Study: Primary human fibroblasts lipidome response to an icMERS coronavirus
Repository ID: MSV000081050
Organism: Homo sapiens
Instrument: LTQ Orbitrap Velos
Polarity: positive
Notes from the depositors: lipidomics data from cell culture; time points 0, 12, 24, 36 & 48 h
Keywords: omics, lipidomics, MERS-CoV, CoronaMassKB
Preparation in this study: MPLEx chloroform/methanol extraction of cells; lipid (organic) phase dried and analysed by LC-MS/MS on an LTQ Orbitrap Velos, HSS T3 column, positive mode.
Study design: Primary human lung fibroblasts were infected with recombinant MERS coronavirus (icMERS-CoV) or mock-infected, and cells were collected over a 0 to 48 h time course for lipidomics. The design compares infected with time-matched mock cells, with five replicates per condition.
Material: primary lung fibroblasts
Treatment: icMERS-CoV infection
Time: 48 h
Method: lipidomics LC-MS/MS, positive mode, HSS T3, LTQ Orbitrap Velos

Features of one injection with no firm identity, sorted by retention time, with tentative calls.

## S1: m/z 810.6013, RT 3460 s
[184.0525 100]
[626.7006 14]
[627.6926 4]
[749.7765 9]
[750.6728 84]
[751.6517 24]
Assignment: Tentatively the lipid PC 38:4 (C46H84NO8P, [M+H]+). Some main peaks are unassigned, so the spectrum may be mixed.

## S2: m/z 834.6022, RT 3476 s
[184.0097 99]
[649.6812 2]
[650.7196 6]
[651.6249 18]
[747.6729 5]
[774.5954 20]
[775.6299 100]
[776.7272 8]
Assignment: Best ion formula, uncertain: C48H85NO8P+.

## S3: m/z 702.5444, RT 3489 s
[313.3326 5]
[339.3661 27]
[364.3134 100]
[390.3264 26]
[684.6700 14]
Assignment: Ion C39H77NO7P+, likely [M+H]+ of C39H76NO7P; structure open. This scan alone may not settle the call. Confidence 0.92.

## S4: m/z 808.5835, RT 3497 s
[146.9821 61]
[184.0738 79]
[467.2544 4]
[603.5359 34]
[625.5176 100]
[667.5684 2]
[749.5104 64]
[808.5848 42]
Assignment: Best ion formula, uncertain: C44H84NNaO8P+. Confidence 0.77.
Peak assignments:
  146.9821 C2H5NaO4P+
  467.2544 C23H41NaO6P+
  603.5359 C39H71O4+
  749.5104 C41H75NaO8P+ loss of C3H9N
  808.5848 precursor

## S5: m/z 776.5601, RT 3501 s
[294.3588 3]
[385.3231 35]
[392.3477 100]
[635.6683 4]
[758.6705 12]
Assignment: The ion is C45H79NO7P+. This scan alone may not settle the call.

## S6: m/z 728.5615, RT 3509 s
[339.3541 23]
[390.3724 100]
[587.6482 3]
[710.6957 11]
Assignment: Ion C41H79NO7P+, likely [M+H]+ of C41H78NO7P; structure open. This scan alone may not settle the call. Confidence 0.93.
Peak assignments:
  390.3724 C26H48NO+

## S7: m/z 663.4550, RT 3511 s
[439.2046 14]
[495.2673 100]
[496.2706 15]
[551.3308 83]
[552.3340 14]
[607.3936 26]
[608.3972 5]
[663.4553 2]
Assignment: [M+H]+ of C42H63O4P; best candidate, uncertain: Tris(2,4-di-tert-butylphenyl)phosphate, CC(C)(C)c1ccc(OP(=O)(Oc2ccc(C(C)(C)C)cc2C(C)(C)C)Oc2ccc(C(C)(C)C)cc2C(C)(C)C)c(C(C)(C)C)c1. Confidence 0.64.
Chance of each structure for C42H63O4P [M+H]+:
  Tris(2,4-di-tert-butylphenyl)phosphate, CC(C)(C)c1ccc(OP(=O)(Oc2ccc(C(C)(C)C)cc2C(C)(C)C)Oc2ccc(C(C)(C)C)cc2C(C)(C)C)c(C(C)(C)C)c1 64%
  other 36%
Peak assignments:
  439.2046 C26H32O4P+
  495.2673 C30H40O4P+
  551.3308 C34H48O4P+
  607.3936 C38H56O4P+ loss of C4H8
  663.4553 precursor

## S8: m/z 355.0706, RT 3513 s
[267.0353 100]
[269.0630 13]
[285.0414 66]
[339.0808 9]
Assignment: Likely siloxane background ion. This scan alone may not settle the call. Confidence 0.93.

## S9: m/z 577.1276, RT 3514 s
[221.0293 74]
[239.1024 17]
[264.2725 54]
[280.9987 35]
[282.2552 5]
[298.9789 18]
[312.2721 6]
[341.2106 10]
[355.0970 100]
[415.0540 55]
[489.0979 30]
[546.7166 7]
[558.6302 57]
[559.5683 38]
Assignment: Likely siloxane background ion. This scan alone may not settle the call. Confidence 0.93.

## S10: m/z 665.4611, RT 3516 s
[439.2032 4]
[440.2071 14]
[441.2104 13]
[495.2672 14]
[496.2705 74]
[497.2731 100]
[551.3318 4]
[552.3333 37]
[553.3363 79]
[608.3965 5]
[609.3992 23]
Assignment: Best ion formula, uncertain: C42H64O4P+. What was isolated is the M+2 isotope of that ion.

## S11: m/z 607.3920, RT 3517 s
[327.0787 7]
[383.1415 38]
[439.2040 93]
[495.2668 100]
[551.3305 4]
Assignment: Ion C38H56O4P+, likely [M+H]+ of C38H55O4P; structure open. Confidence 0.87.
Chance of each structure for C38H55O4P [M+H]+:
  CC(C)(C)c1ccc(OP(=O)(Oc2ccc(C(C)(C)C)cc2C(C)(C)C)Oc2ccc(C(C)(C)C)cc2C(C)(C)C)cc1 (in silico) 16%
  (2-tert-butylphenyl) bis(2,4-ditert-butylphenyl) phosphate, CC(C)(C)c1ccc(OP(=O)(Oc2ccccc2C(C)(C)C)Oc2ccc(C(C)(C)C)cc2C(C)(C)C)c(C(C)(C)C)c1 4%
  other 80%
Peak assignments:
  327.0787 C18H16O4P+
  383.1415 C22H24O4P+
  439.2040 C26H32O4P+
  495.2668 C30H40O4P+
  551.3305 C34H48O4P+ loss of C4H8

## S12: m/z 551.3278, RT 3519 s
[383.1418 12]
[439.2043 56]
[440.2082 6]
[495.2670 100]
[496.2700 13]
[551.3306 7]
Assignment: Ion C34H48O4P+, likely [M+H]+ of C34H47O4P; structure open. Confidence 0.75.
Chance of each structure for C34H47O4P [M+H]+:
  bis(2,4-ditert-butylphenyl) phenyl phosphate, CC(C)(C)c1ccc(OP(=O)(Oc2ccccc2)Oc2ccc(C(C)(C)C)cc2C(C)(C)C)c(C(C)(C)C)c1 19%
  CC(C)(C)c1ccc(OP(=O)(Oc2ccc(C(C)(C)C)cc2)Oc2ccc(C(C)(C)C)cc2C(C)(C)C)cc1 (in silico) 3%
  other 78%
Peak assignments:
  383.1418 C22H24O4P+
  439.2043 C26H32O4P+
  495.2670 C30H40O4P+ loss of C4H8
  551.3306 precursor

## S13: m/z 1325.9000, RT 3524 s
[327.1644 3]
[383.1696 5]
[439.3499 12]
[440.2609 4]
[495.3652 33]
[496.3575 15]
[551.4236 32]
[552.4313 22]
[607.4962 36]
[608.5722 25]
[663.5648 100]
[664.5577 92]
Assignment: Best ion formula, uncertain: C84H127O8P2+. This ion alone may not settle the call. Some main peaks are unassigned, so the spectrum may be mixed.

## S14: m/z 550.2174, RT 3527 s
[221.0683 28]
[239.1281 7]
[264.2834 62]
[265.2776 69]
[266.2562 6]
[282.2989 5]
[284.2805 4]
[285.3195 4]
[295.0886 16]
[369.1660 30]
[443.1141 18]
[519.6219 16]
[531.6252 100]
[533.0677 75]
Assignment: Likely siloxane background ion. This scan alone may not settle the call. Confidence 0.93.

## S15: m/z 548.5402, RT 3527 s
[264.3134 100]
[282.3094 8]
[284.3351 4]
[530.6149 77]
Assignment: The ion is C36H70NO2+. This scan alone may not settle the call. Some main peaks are unassigned, so the spectrum may be mixed.

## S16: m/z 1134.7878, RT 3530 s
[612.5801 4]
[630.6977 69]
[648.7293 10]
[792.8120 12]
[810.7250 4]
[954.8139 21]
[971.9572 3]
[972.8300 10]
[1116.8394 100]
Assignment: Best ion formula, uncertain: C60H112NO18+. This scan alone may not settle the call.

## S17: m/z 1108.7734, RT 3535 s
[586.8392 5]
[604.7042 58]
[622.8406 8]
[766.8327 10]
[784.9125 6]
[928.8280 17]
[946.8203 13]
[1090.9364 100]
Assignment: Best ion formula, uncertain: C58H110NO18+. This scan alone may not settle the call. Some main peaks are unassigned, so the spectrum may be mixed.

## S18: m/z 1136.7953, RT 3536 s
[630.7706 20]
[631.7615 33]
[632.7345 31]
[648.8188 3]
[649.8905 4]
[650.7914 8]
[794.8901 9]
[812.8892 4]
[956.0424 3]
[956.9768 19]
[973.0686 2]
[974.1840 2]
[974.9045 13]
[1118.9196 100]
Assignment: Best ion formula, uncertain: C60H112NO18+. What was isolated is the M+2 isotope of that ion.

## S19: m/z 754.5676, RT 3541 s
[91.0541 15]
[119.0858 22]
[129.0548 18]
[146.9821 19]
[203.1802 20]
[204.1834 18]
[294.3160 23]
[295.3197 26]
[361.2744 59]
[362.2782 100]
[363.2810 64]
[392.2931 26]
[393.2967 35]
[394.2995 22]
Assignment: Small ions: 129.0548 C6H9O3+, 119.0858 C9H11+, 91.0541 C7H7+. Possible markers: 91.0541 (benzyl or tropylium). Formula: undetermined. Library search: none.

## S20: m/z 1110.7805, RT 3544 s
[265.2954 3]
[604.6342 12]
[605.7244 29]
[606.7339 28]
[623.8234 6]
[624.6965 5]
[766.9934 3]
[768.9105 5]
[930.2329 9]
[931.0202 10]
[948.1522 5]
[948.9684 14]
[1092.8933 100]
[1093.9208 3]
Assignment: Best ion formula, uncertain: C58H110NO18+. What was isolated is the M+2 isotope of that ion.

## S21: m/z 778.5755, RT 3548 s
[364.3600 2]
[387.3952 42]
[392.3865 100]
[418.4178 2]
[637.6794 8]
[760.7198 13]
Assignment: The ion is C45H81NO7P+. This scan alone may not settle the call.

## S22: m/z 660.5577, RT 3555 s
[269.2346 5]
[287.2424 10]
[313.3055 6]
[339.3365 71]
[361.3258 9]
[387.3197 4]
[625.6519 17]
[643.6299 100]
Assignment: Best ion formula, uncertain: C41H74NO5+. This scan alone may not settle the call. Some main peaks are unassigned, so the spectrum may be mixed.

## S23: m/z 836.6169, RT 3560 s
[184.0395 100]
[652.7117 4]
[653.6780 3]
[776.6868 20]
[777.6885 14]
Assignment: Ion C48H87NO8P+, likely [M+H]+ of C48H86NO8P; structure open. Confidence 0.73.
Peak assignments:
  184.0395 C11H6NO2+

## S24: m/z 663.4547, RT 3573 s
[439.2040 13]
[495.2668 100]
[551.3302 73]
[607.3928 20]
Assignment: Likely Tris(2,4-di-tert-butylphenyl)phosphate, CC(C)(C)c1ccc(OP(=O)(Oc2ccc(C(C)(C)C)cc2C(C)(C)C)Oc2ccc(C(C)(C)C)cc2C(C)(C)C)c(C(C)(C)C)c1 (C42H63O4P, [M+H]+). Confidence 0.80.
Chance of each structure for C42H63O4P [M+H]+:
  Tris(2,4-di-tert-butylphenyl)phosphate, CC(C)(C)c1ccc(OP(=O)(Oc2ccc(C(C)(C)C)cc2C(C)(C)C)Oc2ccc(C(C)(C)C)cc2C(C)(C)C)c(C(C)(C)C)c1 80%
  tris(3,5-ditert-butylphenyl) phosphate, CC(C)(C)c1cc(OP(=O)(Oc2cc(C(C)(C)C)cc(C(C)(C)C)c2)Oc2cc(C(C)(C)C)cc(C(C)(C)C)c2)cc(C(C)(C)C)c1 4%
  other 16%
Peak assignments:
  439.2040 C26H32O4P+
  495.2668 C30H40O4P+
  551.3302 C34H48O4P+
  607.3928 C38H56O4P+ loss of C4H8

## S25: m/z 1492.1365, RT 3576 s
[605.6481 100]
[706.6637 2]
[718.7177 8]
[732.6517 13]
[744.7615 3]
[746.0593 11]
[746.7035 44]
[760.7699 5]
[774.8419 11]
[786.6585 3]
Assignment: Best ion formula, uncertain: C82H161N2O16P2+. This ion alone may not settle the call. Some main peaks are unassigned, so the spectrum may be mixed.

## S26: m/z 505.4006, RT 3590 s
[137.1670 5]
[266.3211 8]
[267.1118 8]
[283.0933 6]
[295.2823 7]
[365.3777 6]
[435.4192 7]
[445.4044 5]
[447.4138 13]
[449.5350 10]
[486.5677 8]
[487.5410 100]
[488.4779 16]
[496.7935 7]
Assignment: Best ion formula, uncertain: C30H53N2O4+. This scan alone may not settle the call. Some main peaks are unassigned, so the spectrum may be mixed.

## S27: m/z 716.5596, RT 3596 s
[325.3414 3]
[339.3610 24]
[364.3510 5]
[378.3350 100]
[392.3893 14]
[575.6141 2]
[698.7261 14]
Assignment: The ion is C40H79NO7P+. This scan alone may not settle the call.

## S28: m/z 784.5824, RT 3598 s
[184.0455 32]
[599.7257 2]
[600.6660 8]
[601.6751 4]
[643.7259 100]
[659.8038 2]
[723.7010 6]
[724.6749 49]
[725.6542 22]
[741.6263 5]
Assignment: Best ion formula, uncertain: C44H83NO8P+. This scan alone may not settle the call. Some main peaks are unassigned, so the spectrum may be mixed.

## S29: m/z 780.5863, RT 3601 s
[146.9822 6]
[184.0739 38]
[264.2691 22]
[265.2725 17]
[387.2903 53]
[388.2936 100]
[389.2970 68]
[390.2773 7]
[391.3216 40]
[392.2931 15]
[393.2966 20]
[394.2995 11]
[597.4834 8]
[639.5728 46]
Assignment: Best ion formula, uncertain: C45H81NO7P+. What was isolated is the M+2 isotope of that ion. Confidence 0.54.
